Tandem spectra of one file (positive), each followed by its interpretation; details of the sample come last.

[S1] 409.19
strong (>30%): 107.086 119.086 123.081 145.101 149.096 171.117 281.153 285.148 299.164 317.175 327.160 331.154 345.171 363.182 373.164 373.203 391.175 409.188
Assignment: Likely calcium adduct ion: CaC17H36NO5Cl+. (p = 0.52). Eluted at 6.9 min.

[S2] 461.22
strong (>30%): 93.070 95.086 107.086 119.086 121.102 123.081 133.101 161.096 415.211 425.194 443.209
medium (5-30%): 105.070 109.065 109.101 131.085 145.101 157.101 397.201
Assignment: Low-mass fragments fit 133.101 C10H13+, 131.085 C10H11+, 123.081 C8H11O+, 121.102 C9H13+, 119.086 C9H11+, 109.101 C8H13+, 109.065 C7H9O+, 107.086 C8H11+, 105.070 C8H9+, 95.086 C7H11+, 93.070 C7H9+. No confident formula. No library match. Eluted at 7.3 min.

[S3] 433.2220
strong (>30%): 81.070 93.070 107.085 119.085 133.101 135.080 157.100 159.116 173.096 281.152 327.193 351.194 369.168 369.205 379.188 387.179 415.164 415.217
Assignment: Low-mass fragments fit 119.085 C9H11+, 107.085 C8H11+, 93.070 C7H9+, 81.070 C6H9+. No confident formula. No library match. Eluted at 7.2 min.

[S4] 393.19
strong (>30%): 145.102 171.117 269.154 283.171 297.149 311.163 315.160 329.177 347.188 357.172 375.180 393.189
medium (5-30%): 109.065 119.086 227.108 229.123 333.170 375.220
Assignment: Low-mass fragments fit 171.117 C13H15+, 109.065 C7H9O+. No confident formula. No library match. Eluted at 7.4 min.

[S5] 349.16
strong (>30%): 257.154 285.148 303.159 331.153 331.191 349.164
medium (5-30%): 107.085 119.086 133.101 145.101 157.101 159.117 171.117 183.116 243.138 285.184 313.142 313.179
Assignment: Likely calcium adduct ion: CaC14H31NO4S+. (p = 0.56). Eluted at 7.1 min.

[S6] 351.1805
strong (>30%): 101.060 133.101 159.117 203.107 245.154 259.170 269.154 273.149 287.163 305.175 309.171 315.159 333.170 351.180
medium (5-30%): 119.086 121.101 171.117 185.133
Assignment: Low-mass fragments fit 171.117 C13H15+, 159.117 C12H15+, 133.101 C10H13+, 121.101 C9H13+, 119.086 C9H11+, 101.060 C5H9O2+. No confident formula. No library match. Eluted at 7.1 min.

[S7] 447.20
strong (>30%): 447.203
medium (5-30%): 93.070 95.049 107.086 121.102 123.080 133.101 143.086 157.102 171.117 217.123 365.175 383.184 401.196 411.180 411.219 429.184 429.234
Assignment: Low-mass fragments fit 171.117 C13H15+, 143.086 C11H11+, 133.101 C10H13+, 123.080 C8H11O+, 121.102 C9H13+, 107.086 C8H11+, 95.049 C6H7O+, 93.070 C7H9+. No confident formula. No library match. Eluted at 7.2 min.

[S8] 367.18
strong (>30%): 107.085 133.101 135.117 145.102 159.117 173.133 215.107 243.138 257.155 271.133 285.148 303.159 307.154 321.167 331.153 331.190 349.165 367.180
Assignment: Likely calcium adduct ion: CaC18H31O5+. (p = 0.54). Eluted at 7.0 min.

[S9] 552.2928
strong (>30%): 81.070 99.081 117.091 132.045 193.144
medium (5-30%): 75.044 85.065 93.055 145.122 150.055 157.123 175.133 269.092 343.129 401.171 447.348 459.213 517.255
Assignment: Low-mass fragments fit 157.123 C9H17O2+, 145.122 C8H17O2+, 117.091 C6H13O2+, 99.081 C6H11O+, 93.055 C3H9O3+, 85.065 C5H9O+, 81.070 C6H9+, 75.044 C3H7O2+. No confident formula. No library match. Eluted at 7.3 min.

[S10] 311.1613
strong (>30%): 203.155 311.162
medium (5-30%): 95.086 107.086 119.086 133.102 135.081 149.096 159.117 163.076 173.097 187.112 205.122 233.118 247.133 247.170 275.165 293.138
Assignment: Low-mass fragments fit 159.117 C12H15+, 149.096 C10H13O+, 135.081 C9H11O+, 133.102 C10H13+, 119.086 C9H11+, 107.086 C8H11+, 95.086 C7H11+. No confident formula. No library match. Eluted at 7.2 min.

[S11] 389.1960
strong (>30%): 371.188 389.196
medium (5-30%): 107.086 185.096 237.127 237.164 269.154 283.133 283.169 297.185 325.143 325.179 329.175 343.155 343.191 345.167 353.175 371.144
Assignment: Low-mass fragments fit 107.086 C8H11+. No confident formula. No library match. Eluted at 7.0 min.

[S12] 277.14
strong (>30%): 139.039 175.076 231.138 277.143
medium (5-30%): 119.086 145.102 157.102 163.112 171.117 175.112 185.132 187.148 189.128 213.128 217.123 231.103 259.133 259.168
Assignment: Low-mass fragments fit 163.112 C11H15O+, 139.039 C7H7O3+, 119.086 C9H11+. No confident formula. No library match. Eluted at 7.4 min.

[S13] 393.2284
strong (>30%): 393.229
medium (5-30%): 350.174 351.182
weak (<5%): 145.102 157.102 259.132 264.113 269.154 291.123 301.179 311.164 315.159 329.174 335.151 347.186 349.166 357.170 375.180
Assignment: No confident formula. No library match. Eluted at 7.2 min.

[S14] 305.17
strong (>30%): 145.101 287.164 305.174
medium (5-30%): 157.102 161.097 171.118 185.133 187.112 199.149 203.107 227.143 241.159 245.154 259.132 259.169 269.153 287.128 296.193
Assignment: Likely calcium adduct ion: CaC13H31NO2S+. (p = 0.53). Eluted at 7.1 min.

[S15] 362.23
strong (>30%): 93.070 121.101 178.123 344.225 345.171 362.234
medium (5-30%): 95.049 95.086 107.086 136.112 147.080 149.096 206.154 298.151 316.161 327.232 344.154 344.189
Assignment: Low-mass fragments fit 149.096 C10H13O+, 136.112 C9H14N+, 121.101 C9H13+, 107.086 C8H11+, 95.086 C7H11+, 95.049 C6H7O+, 93.070 C7H9+. No confident formula. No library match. Eluted at 6.9 min.

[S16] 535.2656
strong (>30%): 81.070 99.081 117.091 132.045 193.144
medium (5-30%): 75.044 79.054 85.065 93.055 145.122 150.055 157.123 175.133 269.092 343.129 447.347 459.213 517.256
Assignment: Low-mass fragments fit 157.123 C9H17O2+, 145.122 C8H17O2+, 117.091 C6H13O2+, 99.081 C6H11O+, 93.055 C3H9O3+, 85.065 C5H9O+, 81.070 C6H9+, 79.054 C6H7+, 75.044 C3H7O2+. No confident formula. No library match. Eluted at 7.3 min.

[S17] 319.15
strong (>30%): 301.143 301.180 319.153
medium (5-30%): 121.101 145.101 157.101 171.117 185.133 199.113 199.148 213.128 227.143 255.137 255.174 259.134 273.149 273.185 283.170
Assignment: Low-mass fragments fit 121.101 C9H13+. No confident formula. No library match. Eluted at 7.2 min.

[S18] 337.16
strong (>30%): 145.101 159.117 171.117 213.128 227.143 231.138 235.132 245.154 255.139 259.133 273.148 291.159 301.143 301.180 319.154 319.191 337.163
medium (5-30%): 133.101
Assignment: Likely calcium adduct ion: CaC13H31NO4S+. (p = 0.57). Eluted at 7.1 min.

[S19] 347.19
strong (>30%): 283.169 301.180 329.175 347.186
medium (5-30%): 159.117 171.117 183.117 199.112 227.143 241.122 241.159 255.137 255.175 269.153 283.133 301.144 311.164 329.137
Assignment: Low-mass fragments fit 171.117 C13H15+, 159.117 C12H15+. No confident formula. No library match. Eluted at 7.0 min.

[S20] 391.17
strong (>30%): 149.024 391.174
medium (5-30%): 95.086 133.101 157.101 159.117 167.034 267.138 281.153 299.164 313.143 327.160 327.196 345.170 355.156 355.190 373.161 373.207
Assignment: Likely calcium adduct ion: CaC16H33NO5S+. (p = 0.53). Eluted at 7.1 min.

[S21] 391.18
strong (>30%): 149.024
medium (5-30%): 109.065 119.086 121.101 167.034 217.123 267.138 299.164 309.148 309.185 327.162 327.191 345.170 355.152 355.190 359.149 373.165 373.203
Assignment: Likely calcium adduct ion: CaC17H34NO4Cl+. (p = 0.56). Eluted at 7.2 min.

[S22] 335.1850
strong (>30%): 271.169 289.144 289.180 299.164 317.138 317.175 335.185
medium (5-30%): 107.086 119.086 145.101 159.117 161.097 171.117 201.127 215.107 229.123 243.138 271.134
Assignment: Low-mass fragments fit 171.117 C13H15+, 159.117 C12H15+, 119.086 C9H11+, 107.086 C8H11+. No confident formula. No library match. Eluted at 7.3 min.

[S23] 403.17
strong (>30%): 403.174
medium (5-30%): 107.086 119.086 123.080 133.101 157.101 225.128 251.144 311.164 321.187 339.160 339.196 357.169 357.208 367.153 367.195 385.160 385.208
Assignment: Low-mass fragments fit 133.101 C10H13+, 123.080 C8H11O+, 119.086 C9H11+, 107.086 C8H11+. No confident formula. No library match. Eluted at 6.9 min.

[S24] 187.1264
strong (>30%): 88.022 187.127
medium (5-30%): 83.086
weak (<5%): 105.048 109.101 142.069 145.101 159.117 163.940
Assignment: Low-mass fragments fit 83.086 C6H11+. No confident formula. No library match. Eluted at 7.3 min.

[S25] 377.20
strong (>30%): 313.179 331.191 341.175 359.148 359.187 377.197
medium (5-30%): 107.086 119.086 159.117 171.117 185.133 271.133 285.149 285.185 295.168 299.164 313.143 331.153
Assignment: Likely calcium adduct ion: CaC17H36NO3Cl+. (p = 0.52). Eluted at 7.1 min.

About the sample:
Source given for the study: environmental samples
Acquired on: Q Exactive
Study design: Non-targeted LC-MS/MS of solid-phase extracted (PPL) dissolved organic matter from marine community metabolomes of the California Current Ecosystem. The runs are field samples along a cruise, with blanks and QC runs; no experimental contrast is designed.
Sample: latitude and longitude as deposited: 34.85 N, 121.44 W; material: seawater dissolved organic matter; extract: PPL solid-phase extraction, methanol elution; method: C18 reverse phase, positive ESI, Q Exactive
Project: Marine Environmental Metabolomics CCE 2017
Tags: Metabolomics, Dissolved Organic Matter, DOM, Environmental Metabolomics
